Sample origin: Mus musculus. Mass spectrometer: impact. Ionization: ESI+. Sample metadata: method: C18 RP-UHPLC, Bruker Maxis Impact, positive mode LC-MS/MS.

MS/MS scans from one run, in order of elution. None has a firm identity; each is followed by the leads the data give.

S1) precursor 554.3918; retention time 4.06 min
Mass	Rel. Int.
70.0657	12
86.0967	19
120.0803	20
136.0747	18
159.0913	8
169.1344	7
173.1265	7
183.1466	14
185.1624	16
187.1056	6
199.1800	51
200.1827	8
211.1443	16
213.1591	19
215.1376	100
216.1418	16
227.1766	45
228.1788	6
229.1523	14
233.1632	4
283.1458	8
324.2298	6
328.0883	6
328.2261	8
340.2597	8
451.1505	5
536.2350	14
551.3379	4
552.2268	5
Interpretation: C28H52N5O6+; most likely C28H51N5O6 as [M+H]+. No structure assigned. Likely class: Polypeptides.
Assigned peaks: 283.1458 C22H19+; 233.1632 C14H21N2O+; 215.1376 C10H19N2O3+; 213.1591 C11H21N2O2+; 199.1800 C11H23N2O+; 173.1265 C8H17N2O2+; 159.0913 C10H11N2+; 136.0747 C8H10NO+; 86.0967 C5H12N+; 70.0657 C4H8N+

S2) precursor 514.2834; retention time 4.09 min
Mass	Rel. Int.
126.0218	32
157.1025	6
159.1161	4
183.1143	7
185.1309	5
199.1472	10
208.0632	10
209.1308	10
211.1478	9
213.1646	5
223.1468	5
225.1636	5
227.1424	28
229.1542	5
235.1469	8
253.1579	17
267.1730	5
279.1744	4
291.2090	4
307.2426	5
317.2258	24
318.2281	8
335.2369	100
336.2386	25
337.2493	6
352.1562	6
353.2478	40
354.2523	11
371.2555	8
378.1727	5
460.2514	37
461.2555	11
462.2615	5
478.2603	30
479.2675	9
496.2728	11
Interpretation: [M+H]+ of C26H43NO7S, probably 7-oxo-taurodeoxycholate, CC(CCC(=O)NCCS(=O)(=O)O)C1CCC2C3C(=O)CC4CC(O)CCC4(C)C3CC(O)C12C. Likely class: Steroids and steroid derivatives.
Assigned peaks: 478.2603 C26H40NO5S+; 371.2555 C24H35O3+; 353.2478 C21H37O2S+; 352.1562 C18H26NO4S+; 337.2493 C24H33O+; 335.2369 C21H35OS+; 317.2258 C24H29+; 307.2426 C20H35S+; 267.1730 C19H23O+; 253.1579 C18H21O+; 235.1469 C18H19+; 227.1424 C16H19O+; 225.1636 C17H21+; 223.1468 C17H19+; 211.1478 C16H19+; 209.1308 C16H17+; 208.0632 C7H14NO4S+; 199.1472 C15H19+; 185.1309 C14H17+; 159.1161 C12H15+; 126.0218 C2H8NO3S+
Ranked candidates for C26H43NO7S [M+H]+: 7-oxo-taurodeoxycholate, CC(CCC(=O)NCCS(=O)(=O)O)C1CCC2C3C(=O)CC4CC(O)CCC4(C)C3CC(O)C12C 0.70; something else 0.30

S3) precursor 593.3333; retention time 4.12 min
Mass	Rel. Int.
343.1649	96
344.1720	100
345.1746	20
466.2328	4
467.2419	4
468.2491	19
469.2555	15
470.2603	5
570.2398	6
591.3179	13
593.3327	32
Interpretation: C33H45N4O6+; most likely C33H44N4O6 as [M+H]+. No structure assigned. Likely class: Tetrapyrroles and derivatives.
Assigned peaks: 593.3327 precursor; 469.2555 C28H37O6+; 468.2491 C31H34NO3+; 467.2419 C28H35O6+; 344.1720 C19H24N2O4+•; 343.1649 C19H23N2O4+
Ranked candidates for C33H44N4O6 [M+H]+: CCC1=C(C)C(=O)NC1CC1=NC(=Cc2[nH]c(CC3NC(=O)C(CC)C3C)c(C)c2CCC(=O)O)C(CCC(=O)O)=C1C (in silico) 0.12; CCC=C(C)C(Cc1[nH]c(C=C2N=C(CC3NC(=O)C(C)=C3CC)C(C)=C2CCC(=O)O)c(CCC(=O)O)c1C)NC=O 0.04; something else 0.84

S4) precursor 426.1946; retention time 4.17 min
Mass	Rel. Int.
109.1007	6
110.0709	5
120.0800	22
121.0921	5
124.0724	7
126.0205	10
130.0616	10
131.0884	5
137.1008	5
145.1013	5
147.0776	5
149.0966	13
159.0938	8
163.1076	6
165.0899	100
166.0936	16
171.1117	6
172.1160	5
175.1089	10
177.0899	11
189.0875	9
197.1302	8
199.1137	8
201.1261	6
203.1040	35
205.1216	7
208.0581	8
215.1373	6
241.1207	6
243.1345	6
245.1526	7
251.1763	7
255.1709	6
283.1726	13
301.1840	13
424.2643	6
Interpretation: C21H32NO6S+; most likely C21H31NO6S as [M+H]+. No structure assigned. This scan alone may not settle the call.
Assigned peaks: 301.1840 C19H27NS+•; 245.1526 C16H21O2+; 241.1207 C16H17O2+; 205.1216 C13H17O2+; 201.1261 C14H17O+; 199.1137 C11H19OS+; 177.0899 C11H13O2+; 165.0899 C10H13O2+; 131.0884 C7H15S+; 126.0205 C2H8NO3S+; 109.1007 C8H13+

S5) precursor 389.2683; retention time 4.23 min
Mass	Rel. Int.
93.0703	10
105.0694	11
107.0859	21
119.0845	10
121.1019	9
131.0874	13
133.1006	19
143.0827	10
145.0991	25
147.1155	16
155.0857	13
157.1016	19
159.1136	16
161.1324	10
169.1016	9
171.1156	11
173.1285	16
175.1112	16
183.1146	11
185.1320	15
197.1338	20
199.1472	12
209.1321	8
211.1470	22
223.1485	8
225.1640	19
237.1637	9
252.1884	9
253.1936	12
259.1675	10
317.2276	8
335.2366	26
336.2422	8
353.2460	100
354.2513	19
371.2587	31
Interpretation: The ion is C24H37O4+. Likely class: Steroids and steroid derivatives. This scan alone may not settle the call.
Assigned peaks: 353.2460 C24H33O2+; 335.2366 C24H31O+; 259.1675 C17H23O2+; 253.1936 C19H25+; 211.1470 C16H19+; 209.1321 C16H17+; 199.1472 C15H19+; 185.1320 C14H17+; 175.1112 C12H15O+; 171.1156 C13H15+; 161.1324 C12H17+; 147.1155 C11H15+; 133.1006 C10H13+; 119.0845 C9H11+; 107.0859 C8H11+; 105.0694 C8H9+
Ranked candidates: 3beta,7alpha,12alpha-Trihydroxychol-5-en-24-oic Acid, CC(CCC(=O)O)C1CCC2C3C(O)C=C4CC(O)CCC4(C)C3CC(O)C12C as [M+H-H2O]+ 0.07; CC(CCC(=O)O)C1CCC2C3C(O)C(O)C4CC(O)CCC4(C)C3CC(O)C12C as [M+H-2H2O]+ 0.03; something else 0.90

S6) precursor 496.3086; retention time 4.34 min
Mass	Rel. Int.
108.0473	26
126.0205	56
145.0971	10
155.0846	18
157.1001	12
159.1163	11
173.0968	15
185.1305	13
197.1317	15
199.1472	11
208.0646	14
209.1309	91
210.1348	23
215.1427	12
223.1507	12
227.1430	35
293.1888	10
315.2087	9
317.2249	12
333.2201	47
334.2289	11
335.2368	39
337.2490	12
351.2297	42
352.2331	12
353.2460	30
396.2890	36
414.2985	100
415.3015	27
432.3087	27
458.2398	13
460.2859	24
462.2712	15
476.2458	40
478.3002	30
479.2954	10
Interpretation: Losses from the precursor: 2 H2O to 460.2859. Fragments with one fitting formula: 159.1163 C12H15+, 157.1001 C12H13+, 155.0846 C12H11+. No confident formula. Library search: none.

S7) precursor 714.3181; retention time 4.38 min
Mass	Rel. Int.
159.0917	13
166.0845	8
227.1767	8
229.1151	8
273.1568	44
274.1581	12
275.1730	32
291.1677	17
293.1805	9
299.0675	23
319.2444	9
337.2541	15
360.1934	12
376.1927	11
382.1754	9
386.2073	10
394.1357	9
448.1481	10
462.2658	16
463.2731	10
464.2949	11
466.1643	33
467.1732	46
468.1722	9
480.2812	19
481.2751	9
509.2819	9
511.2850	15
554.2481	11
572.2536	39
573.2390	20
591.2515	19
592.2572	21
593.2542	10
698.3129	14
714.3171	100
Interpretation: No confident formula. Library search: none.

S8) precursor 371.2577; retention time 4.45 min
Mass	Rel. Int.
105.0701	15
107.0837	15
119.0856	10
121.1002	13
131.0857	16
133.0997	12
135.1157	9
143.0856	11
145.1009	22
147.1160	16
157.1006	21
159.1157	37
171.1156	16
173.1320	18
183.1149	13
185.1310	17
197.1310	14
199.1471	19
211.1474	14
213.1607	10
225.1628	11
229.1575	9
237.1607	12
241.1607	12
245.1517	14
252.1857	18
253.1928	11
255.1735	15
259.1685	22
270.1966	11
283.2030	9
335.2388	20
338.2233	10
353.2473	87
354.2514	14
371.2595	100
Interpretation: Fragments with one fitting formula: 173.1320 C13H17+, 171.1156 C13H15+, 159.1157 C12H15+, 157.1006 C12H13+, 147.1160 C11H15+, 145.1009 C11H13+, 135.1157 C10H15+, 133.0997 C10H13+, 121.1002 C9H13+, 119.0856 C9H11+. No confident formula. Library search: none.
